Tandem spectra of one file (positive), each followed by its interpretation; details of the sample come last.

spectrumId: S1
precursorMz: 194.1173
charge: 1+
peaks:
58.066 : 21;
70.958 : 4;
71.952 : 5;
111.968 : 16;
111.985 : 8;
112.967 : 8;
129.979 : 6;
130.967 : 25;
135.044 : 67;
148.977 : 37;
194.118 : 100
[M]+ of C11H16NO2; best candidate, uncertain: (4-carboxyphenyl)methyl-trimethylazanium, C[N+](C)(C)Cc1ccc(C(=O)O)cc1. RT = 5.3 min

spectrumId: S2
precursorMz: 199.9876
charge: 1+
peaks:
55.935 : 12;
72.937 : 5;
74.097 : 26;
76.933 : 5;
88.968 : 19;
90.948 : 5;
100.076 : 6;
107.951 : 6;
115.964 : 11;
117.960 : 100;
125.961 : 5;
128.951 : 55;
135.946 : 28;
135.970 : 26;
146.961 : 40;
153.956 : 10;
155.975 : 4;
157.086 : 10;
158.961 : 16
Reads as inorganic or metal-containing ion. Estimated probability 0.80. RT = 5.4 min

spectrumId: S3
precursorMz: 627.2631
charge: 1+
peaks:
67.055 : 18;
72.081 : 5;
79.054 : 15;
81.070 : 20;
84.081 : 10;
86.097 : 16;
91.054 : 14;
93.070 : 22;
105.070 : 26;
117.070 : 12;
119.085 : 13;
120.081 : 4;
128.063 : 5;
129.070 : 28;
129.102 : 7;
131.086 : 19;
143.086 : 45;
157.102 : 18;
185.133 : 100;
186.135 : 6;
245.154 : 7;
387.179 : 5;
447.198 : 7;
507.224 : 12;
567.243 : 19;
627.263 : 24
Mass differences fit C2H4O2 to 567.243. Fragments with one fitting formula: 157.102 C12H13+, 143.086 C11H11+, 131.086 C10H11+, 129.102 C6H13N2O+, 129.070 C10H9+, 119.085 C9H11+, 117.070 C9H9+, 105.070 C8H9+, 93.070 C7H9+, 91.054 C7H7+, 86.097 C5H12N+, 84.081 C5H10N+, 81.070 C6H9+, 79.054 C6H7+, 67.055 C5H7+. RT = 5.3 min

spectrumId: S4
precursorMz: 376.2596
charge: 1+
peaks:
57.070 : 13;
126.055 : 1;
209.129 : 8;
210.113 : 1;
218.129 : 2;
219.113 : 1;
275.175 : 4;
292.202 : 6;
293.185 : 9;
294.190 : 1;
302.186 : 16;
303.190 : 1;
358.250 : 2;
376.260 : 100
[M+H]+ of C21H33N3O3, probably CC(C)(C)C(=O)Nc1cc(NC(=O)C(C)(C)C)cc(NC(=O)C(C)(C)C)c1. Class: Benzene and substituted derivatives. Estimated probability 0.74. RT = 5.3 min.
Assigned peaks: 57.070 C4H9+ (*C(C)(C)C) | 126.055 C6H8NO2+ | 209.129 C11H17N2O2+ | 210.113 C11H16NO3+ | 218.129 C12H16N3O+ | 219.113 C12H15N2O2+ | 275.175 C16H23N2O2+ (*c1cc(NC(=O)C(C)(C)C)cc(NC(=O)C(C)(C)C)c1) | 292.202 C16H26N3O2+ (*Nc1cc(NC(=O)C(C)(C)C)cc(NC(=O)C(C)(C)C)c1) | 293.185 C16H25N2O3+ (loss of C5H9N) | 302.186 C17H24N3O2+ (loss of C4H10O) | 358.250 C21H32N3O2+ (loss of H2O) | 376.260 C21H34N3O3+ precursor
Structure candidates for C21H33N3O3 [M+H]+, most likely first: CC(C)(C)C(=O)Nc1cc(NC(=O)C(C)(C)C)cc(NC(=O)C(C)(C)C)c1: 74% | something else: 26%

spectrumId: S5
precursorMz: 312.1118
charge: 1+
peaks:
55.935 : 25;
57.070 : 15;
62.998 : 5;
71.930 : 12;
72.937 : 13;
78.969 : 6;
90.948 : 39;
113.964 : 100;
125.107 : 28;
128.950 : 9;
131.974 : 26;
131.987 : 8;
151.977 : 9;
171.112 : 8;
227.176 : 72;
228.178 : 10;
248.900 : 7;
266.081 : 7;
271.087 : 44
Reads as iron adduct ion (FeC13H24N2O3+). A better scan would help confirm this. Estimated probability 0.76. RT = 5.4 min

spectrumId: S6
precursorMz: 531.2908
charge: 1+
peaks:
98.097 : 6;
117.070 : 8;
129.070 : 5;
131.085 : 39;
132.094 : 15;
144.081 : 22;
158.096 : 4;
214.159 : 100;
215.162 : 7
Ranked ion formulas (unconfirmed): C25H43N2O10+ (score 0.46, explains 95%). Fragments with one fitting formula: 144.081 C10H10N+, 131.085 C10H11+, 129.070 C10H9+, 117.070 C9H9+, 98.097 C6H12N+. RT = 5.4 min

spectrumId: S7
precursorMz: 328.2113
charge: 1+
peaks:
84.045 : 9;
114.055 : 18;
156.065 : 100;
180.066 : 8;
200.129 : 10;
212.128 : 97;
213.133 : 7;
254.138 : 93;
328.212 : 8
Ion formula probably C17H30NO5+. Estimated probability 0.60. RT = 5.4 min.
Assigned peaks: 84.045 C4H6NO+ | 114.055 C5H8NO2+ | 156.065 C7H10NO3+ | 180.066 C9H10NO3+ | 200.129 C10H18NO3+ | 212.128 C11H18NO3+ | 254.138 C13H20NO4+ (loss of C4H10O) | 328.212 C17H30NO5+ precursor

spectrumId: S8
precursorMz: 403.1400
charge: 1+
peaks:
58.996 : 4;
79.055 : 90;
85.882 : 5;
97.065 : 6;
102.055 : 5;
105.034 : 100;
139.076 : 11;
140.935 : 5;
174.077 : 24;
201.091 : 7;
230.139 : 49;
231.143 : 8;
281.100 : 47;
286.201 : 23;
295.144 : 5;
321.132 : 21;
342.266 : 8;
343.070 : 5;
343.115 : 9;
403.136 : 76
Fragments with one fitting formula: 139.076 C8H11O2+, 102.055 C4H8NO2+, 97.065 C6H9O+, 79.055 C6H7+. RT = 5.3 min

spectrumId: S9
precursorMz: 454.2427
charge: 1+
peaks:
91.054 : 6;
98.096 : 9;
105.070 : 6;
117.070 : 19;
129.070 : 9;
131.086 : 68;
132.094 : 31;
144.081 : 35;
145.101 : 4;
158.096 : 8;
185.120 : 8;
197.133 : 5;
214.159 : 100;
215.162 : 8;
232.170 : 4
Ranked ion formulas (unconfirmed): C23H36NO8+ (score 0.74, explains 96%). If C23H36NO8+: peaks explained: 232.170 C15H22NO+, 214.159 C15H20N+, 197.133 C15H17+, 158.096 C11H12N+, 145.101 C11H13+, 131.086 C10H11+, 129.070 C10H9+, 117.070 C9H9+, 105.070 C8H9+, 91.054 C7H7+. RT = 5.4 min

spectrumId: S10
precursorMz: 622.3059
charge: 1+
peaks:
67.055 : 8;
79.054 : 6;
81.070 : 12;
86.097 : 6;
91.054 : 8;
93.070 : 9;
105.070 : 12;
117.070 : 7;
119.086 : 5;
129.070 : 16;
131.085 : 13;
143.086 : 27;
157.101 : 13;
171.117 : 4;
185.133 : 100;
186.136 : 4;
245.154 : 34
Ion formula probably C28H48NO14+. Class: Prenol lipids. Estimated probability 0.76. RT = 5.4 min.
Assigned peaks: 67.055 C5H7+ | 79.054 C6H7+ | 81.070 C6H9+ | 91.054 C7H7+ | 93.070 C7H9+ | 105.070 C8H9+ | 117.070 C9H9+ | 119.086 C9H11+ | 129.070 C10H9+ | 131.085 C10H11+ | 143.086 C11H11+ | 157.101 C12H13+ | 171.117 C13H15+ | 185.133 C14H17+ | 245.154 C16H21O2+
Structure candidates for C28H44O14 [M+NH4]+, most likely first: C=C(C(=O)OC)C1CCC2(C)C(OC3OC(CO)C(O)C(O)C3O)CCC(=C)C2C1OC1OC(CO)C(O)C(O)C1O (in silico): 7% | C=C(C(=O)OC)C1CCC2(C)C(OC3OC(CO)C(OC4OC(CO)C(O)C(O)C4O)C(O)C3O)CCC(=C)C2C1O (in silico): 3% | something else: 90%

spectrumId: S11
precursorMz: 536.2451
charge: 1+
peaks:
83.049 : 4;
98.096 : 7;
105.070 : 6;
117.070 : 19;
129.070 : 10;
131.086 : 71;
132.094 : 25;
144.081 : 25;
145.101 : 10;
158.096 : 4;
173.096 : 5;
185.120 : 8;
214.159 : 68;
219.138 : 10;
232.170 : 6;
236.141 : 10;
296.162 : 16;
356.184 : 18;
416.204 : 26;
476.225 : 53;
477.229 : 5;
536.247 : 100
Ranked ion formulas (unconfirmed): C22H38N3O12+ (score 0.12, explains 97%). Mass differences fit C2H4O2 to 476.225, C6H12O6 to 356.184. Fragments with one fitting formula: 145.101 C11H13+, 144.081 C10H10N+, 131.086 C10H11+, 129.070 C10H9+, 117.070 C9H9+, 105.070 C8H9+, 98.096 C6H12N+, 83.049 C5H7O+. RT = 5.4 min

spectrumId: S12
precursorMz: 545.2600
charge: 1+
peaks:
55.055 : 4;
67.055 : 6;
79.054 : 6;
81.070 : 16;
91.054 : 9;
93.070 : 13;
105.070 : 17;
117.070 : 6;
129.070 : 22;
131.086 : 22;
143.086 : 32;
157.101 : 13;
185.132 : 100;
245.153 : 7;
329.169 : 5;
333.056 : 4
Ranked ion formulas (unconfirmed): C26H41O12+ (score 0.68, explains 82%); C27H37N4O8+ (score 0.08, explains 82%). If C26H41O12+: fragments: 245.153 C16H21O2+, 185.132 C14H17+, 157.101 C12H13+, 143.086 C11H11+, 131.086 C10H11+, 129.070 C10H9+, 117.070 C9H9+, 105.070 C8H9+, 93.070 C7H9+, 91.054 C7H7+, 81.070 C6H9+, 79.054 C6H7+, 67.055 C5H7+, 55.055 C4H7+. RT = 5.4 min

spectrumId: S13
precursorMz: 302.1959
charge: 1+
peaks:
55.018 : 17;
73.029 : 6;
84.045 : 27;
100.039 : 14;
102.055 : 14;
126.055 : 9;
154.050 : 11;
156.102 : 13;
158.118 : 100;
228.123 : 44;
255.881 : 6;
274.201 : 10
Likely formula C15H27NO5 ([M+H]+, ion C15H28NO5+). Estimated probability 0.87. RT = 5.3 min.
Assigned peaks: 55.018 C3H3O+ | 73.029 C3H5O2+ | 84.045 C4H6NO+ | 100.039 C4H6NO2+ | 102.055 C4H8NO2+ | 126.055 C6H8NO2+ | 154.050 C7H8NO3+ | 156.102 C8H14NO2+ | 158.118 C8H16NO2+ | 228.123 C11H18NO4+ (loss of C4H10O) | 274.201 C14H28NO4+ (loss of CO)

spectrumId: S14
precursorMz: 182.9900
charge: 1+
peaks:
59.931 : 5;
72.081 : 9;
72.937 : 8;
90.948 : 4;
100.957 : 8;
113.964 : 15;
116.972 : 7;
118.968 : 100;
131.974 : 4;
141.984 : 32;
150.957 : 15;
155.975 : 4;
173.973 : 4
Reads as inorganic or metal-containing ion. Estimated probability 0.80. RT = 5.3 min

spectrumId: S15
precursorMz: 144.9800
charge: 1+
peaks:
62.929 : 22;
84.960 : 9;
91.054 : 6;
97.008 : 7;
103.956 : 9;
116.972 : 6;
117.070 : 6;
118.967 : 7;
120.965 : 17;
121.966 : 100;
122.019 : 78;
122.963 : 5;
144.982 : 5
Reads as inorganic or metal-containing ion. Estimated probability 0.80. RT = 5.4 min

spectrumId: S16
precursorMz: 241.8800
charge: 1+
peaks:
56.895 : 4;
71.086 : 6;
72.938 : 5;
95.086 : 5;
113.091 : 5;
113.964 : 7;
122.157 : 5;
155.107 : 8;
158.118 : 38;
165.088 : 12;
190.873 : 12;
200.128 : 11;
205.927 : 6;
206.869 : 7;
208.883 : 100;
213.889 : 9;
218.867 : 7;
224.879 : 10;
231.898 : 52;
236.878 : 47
Reads as inorganic or metal-containing ion. Estimated probability 0.80. RT = 5.4 min

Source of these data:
Source: Mus musculus
Instrument: Q Exactive
Study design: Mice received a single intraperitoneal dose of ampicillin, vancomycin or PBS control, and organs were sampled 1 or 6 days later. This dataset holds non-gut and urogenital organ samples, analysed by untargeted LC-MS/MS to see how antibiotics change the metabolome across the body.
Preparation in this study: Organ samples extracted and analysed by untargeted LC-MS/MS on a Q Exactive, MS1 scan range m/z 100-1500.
Sex: female
Material: lung
Dataset: ABX 3D Mouse Plates 22-28
